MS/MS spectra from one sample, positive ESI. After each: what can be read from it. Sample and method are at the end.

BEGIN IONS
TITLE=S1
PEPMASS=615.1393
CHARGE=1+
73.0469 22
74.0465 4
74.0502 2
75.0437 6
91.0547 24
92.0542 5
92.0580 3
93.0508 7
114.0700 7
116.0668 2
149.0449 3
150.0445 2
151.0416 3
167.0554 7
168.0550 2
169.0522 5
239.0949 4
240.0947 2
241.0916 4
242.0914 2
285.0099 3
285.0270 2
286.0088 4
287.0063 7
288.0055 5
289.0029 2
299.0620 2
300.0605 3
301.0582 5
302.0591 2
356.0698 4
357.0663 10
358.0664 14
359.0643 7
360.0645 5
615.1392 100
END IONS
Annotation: By mass alone: 168.0550 C10H6N3+, 167.0554 C6H7N4O2+, 149.0449 C6H5N4O+, 75.0437 C3H7O2+. Retention time: 21.2 min.

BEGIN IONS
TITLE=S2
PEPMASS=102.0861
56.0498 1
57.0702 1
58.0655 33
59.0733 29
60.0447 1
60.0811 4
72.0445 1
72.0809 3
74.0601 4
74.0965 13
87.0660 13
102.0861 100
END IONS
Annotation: Unknown. Retention time: 21.7 min.

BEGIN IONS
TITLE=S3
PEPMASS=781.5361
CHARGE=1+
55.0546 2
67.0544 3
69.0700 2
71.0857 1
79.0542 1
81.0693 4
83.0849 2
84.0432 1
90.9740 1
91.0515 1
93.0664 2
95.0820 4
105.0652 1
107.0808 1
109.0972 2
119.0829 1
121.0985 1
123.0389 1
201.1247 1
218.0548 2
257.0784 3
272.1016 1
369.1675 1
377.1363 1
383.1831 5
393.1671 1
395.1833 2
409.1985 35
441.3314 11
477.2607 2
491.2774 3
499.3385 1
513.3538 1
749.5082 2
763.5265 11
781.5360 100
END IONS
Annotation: By mass alone: 81.0693 C6H9+, 69.0700 C5H9+. Retention time: 21.5 min.

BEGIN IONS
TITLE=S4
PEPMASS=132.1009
58.0654 2
60.0811 31 C3H10N+ loss of C3H4O2
73.0285 100 C3H5O2+ loss of C3H9N
86.0952 2
132.1009 32 precursor
END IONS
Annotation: C6H14NO2+; most likely C6H13NO2 as [M+H]+. No structure assigned. (p = 0.77). Retention time: 21.6 min.

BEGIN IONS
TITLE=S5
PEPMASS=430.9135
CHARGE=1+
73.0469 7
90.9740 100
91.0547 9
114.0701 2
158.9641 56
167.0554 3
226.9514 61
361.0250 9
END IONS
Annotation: Reads as salt cluster ion (C6H6O12Na7+). (p = 0.84). Retention time: 21.4 min.

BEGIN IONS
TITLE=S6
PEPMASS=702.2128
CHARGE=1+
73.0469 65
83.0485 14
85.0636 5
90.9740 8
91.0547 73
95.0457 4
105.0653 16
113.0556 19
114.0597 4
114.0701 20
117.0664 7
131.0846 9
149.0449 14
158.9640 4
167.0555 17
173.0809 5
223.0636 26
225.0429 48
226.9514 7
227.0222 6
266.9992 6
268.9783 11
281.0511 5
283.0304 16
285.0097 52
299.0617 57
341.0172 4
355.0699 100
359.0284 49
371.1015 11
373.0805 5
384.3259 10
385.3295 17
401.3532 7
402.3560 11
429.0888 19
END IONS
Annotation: Likely siloxane background ion. (p = 0.95). Retention time: 21.4 min.

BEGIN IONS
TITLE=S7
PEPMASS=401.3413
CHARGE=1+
55.0546 3 C4H7+
57.0702 5 C4H9+
67.0544 4 C5H7+
69.0700 8 C5H9+
71.0856 4 C5H11+
79.0542 3 C6H7+
81.0693 22 C6H9+
83.0849 5 C6H11+
93.0665 5
95.0820 21
97.0969 3
105.0652 5
107.0444 2
107.0807 7
109.0971 8
111.1127 2
119.0829 3
121.0985 4
123.1141 4
131.0845 3 C10H11+
133.1002 4 C10H13+
135.1157 3 C10H15+
145.1011 4 C11H13+
147.1167 4 C11H15+
149.0961 2 C10H13O+
149.1325 3 C11H17+
157.1012 5 C12H13+
159.1168 6 C12H15+
161.0961 2 C11H13O+
163.1115 2 C11H15O+
173.1325 2 C13H17+
175.1117 8 C12H15O+
197.1322 2 C15H17+
365.3202 6
383.3307 11
401.3412 100 precursor
END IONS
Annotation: Likely 7-Oxocholesterol, CC(C)CCCC(C)C1CCC2C3C(=O)C=C4CC(O)CCC4(C)C3CCC12C or a close isomer (C27H44O2, [M+H]+). (p = 0.76). Retention time: 21.5 min.
Structure candidates for C27H44O2 [M+H]+, most likely first: 7-Oxocholesterol, CC(C)CCCC(C)C1CCC2C3C(=O)C=C4CC(O)CCC4(C)C3CCC12C (35%); CC(C)CCCC(C)C1CCC2C3C(=O)C4OC45CCCCC5(C)C3CCC12C (6%); CC(C)CCCC(C)C1CCC2C3C(C=O)=C4CC(O)CCC4(C)C3CCC12C (4%); CC(C)CCCC(C)C1CCC2C3C(=O)C=C4CCCC(O)C4(C)C3CCC12C (4%); CC(C)CCCC(C)C1CCC2C3=C(CCC21C)C1(C)CCC(O)CC1C(=O)C3 (in silico) (3%); not listed (48%)

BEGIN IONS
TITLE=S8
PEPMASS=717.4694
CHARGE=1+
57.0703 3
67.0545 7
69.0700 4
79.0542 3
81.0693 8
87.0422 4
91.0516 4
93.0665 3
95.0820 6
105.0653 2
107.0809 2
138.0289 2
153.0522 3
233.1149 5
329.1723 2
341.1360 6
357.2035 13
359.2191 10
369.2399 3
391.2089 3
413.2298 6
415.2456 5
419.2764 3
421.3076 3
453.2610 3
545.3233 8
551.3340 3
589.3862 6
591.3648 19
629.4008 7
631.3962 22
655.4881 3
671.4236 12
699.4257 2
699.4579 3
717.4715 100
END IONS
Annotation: Neutral losses: C2H6O to 671.4236. By mass alone: 138.0289 C5H4N3O2+, 107.0809 C3H11N2O2+, 105.0653 C3H9N2O2+, 81.0693 C6H9+, 79.0542 C6H7+, 69.0700 C5H9+. Tentative formulas, best first: C41H61N6O5+ (score 0.16, explains 82%). Retention time: 21.2 min.

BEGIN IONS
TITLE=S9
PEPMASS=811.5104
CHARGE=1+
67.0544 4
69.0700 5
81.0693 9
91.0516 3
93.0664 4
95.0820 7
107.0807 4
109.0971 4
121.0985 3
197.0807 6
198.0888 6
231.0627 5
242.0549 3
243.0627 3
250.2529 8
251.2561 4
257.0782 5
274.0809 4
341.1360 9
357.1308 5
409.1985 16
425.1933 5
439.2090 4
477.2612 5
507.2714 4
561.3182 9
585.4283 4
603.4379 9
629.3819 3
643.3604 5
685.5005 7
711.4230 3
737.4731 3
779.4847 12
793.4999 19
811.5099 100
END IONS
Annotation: By mass alone: 107.0807 C3H11N2O2+, 81.0693 C6H9+. Retention time: 21.6 min.

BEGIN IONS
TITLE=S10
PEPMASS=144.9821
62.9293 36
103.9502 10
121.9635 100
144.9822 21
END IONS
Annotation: Likely inorganic or metal-containing ion. (p = 0.80). Retention time: 21.8 min.

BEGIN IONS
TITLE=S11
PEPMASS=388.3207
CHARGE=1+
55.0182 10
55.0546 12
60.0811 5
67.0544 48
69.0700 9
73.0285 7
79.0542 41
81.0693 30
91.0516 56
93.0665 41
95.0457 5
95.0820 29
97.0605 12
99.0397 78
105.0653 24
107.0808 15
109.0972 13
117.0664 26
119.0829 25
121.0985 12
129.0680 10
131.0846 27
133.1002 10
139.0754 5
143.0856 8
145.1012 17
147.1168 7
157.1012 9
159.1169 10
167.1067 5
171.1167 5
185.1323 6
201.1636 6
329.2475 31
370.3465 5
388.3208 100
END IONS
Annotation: Composition C25H42NO2+; not identified further. Some main peaks are unassigned, so the spectrum may be mixed. Retention time: 21.6 min.

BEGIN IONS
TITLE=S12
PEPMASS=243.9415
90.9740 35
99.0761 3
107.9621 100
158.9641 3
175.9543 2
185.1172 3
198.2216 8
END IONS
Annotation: Likely inorganic or metal-containing ion. (p = 0.80). Retention time: 21.5 min.

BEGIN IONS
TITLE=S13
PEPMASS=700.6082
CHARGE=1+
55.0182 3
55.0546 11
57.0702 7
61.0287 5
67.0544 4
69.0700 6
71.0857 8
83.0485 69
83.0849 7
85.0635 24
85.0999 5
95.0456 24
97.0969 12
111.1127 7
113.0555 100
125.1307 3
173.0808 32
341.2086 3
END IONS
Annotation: C41H82NO7+; most likely C41H78O7 as [M+NH4]+. No structure assigned. Retention time: 21.6 min.

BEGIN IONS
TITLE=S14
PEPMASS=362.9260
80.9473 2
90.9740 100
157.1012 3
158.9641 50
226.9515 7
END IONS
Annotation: Reads as salt cluster ion (C5H5O10Na6+). (p = 0.94). Retention time: 21.3 min.

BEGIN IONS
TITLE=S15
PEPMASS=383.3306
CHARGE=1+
55.0546 18 C4H7+
57.0702 15 C4H9+
69.0701 32 C5H9+
71.0857 11 C5H11+
81.0693 32 C6H9+
83.0849 22 C6H11+
93.0665 8
95.0821 20
97.0970 16
105.0653 10
107.0808 13
109.0972 11
131.0846 10 C10H11+
133.1003 9 C10H13+
143.0856 13 C11H11+
145.1013 18 C11H13+
155.0855 11 C12H11+
157.1012 32 C12H13+
159.1169 21 C12H15+
169.1013 17 C13H13+
171.1168 19 C13H15+
173.1326 10 C13H17+
183.1168 23 C14H15+
185.1325 22 C14H17+
197.1325 30 C15H17+
199.1481 27 C15H19+
211.1481 39 C16H19+
213.1638 22
225.1637 28
229.1585 9 C16H21O+
239.1794 20
253.1951 18
323.2734 12
324.2978 16
365.3203 100
383.3307 73 precursor
END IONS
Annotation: Composition C27H43O+; not identified further. (p = 1.00). Retention time: 21.3 min.
Structure candidates, most likely first: CC(C)CCCC(C)C1CC=C2C3=C(CCC21C)C1(C)CCC(O)CC1=CC3 as [M+H]+ (8%); CC(C)CCCC(C)C1CCC2C3C(O)C=C4CC(O)CCC4(C)C3CC(O)C12C as [M+H-2H2O]+ (6%); not listed (86%)

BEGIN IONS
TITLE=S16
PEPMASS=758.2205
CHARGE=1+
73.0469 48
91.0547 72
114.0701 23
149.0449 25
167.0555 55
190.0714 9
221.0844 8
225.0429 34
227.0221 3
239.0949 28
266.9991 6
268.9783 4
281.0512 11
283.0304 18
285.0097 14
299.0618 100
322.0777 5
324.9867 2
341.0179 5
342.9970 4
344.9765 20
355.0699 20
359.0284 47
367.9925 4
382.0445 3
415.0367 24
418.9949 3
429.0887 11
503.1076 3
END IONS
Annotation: By mass alone: 167.0555 C6H7N4O2+, 149.0449 C6H5N4O+. Retention time: 21.4 min.

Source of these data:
Source: Caenorhabditis elegans
MS platform: Q Exactive HF
Material: worm body (endo-metabolome)
Genotype: cest-33 mutant
Method: positive ion mode
Data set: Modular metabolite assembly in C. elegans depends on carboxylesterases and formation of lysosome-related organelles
